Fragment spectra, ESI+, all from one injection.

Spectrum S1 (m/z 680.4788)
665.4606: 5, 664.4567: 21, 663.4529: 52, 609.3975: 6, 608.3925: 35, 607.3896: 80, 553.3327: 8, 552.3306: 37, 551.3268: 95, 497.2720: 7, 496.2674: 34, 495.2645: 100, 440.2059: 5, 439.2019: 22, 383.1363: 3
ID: [M+NH4]+ of C42H63O4P, probably Tris(2,4-di-tert-butylphenyl)phosphate, CC(C)(C)c1ccc(OP(=O)(Oc2ccc(C(C)(C)C)cc2C(C)(C)C)Oc2ccc(C(C)(C)C)cc2C(C)(C)C)c(C(C)(C)C)c1. Class: Organic phosphoric acids and derivatives. Estimated probability 0.80. Elutes at 10.9 min.
Chance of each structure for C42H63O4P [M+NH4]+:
- Tris(2,4-di-tert-butylphenyl)phosphate, CC(C)(C)c1ccc(OP(=O)(Oc2ccc(C(C)(C)C)cc2C(C)(C)C)Oc2ccc(C(C)(C)C)cc2C(C)(C)C)c(C(C)(C)C)c1, p=80%
- something else, p=20%
Fragment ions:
- 439.2019 C26H32O4P+
- 495.2645 C30H40O4P+
- 551.3268 C34H48O4P+
- 607.3896 C38H56O4P+ (C4H11N lost)
- 663.4529 C42H64O4P+ (NH3 lost)

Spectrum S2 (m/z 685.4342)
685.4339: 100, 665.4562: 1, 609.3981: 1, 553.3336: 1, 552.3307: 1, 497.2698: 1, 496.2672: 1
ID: Ion formula probably C42H63NaO4P+. Another ion of the same compound would help confirm this. Elutes at 10.9 min.

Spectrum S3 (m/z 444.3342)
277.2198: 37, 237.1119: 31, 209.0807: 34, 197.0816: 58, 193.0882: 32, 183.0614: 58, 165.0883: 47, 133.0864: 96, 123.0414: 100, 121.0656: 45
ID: Ion formula probably C24H46NO6+. This scan alone may not settle the call. Elutes at 11.0 min.

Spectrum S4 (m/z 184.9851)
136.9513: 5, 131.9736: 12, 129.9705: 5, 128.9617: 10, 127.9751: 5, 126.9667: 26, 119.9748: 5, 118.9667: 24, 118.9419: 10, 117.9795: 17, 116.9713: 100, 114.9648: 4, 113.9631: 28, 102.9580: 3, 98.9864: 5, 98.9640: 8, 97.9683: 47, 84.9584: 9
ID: Reads as inorganic or metal-containing ion. Estimated probability 0.80. Elutes at 12.2 min.

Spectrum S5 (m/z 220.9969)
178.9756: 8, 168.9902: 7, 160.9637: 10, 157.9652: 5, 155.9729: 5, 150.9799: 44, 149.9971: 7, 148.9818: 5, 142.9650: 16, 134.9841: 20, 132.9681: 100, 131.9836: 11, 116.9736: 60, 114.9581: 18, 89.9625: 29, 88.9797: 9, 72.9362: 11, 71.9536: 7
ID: Reads as inorganic or metal-containing ion. Estimated probability 0.80. Elutes at 12.3 min.

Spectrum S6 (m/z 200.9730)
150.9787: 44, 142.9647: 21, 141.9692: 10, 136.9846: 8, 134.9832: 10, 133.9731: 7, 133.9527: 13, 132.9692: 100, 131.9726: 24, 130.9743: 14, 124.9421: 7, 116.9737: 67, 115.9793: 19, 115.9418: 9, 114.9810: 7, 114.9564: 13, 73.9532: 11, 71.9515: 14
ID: Reads as inorganic or metal-containing ion. Estimated probability 0.80. Elutes at 12.2 min.

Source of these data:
Species: Homo sapiens
Mass spectrometer: maXis
Sample: treatment: shipping simulation; material: urine
Title: Urine Storage Study 5.16.22
Keywords: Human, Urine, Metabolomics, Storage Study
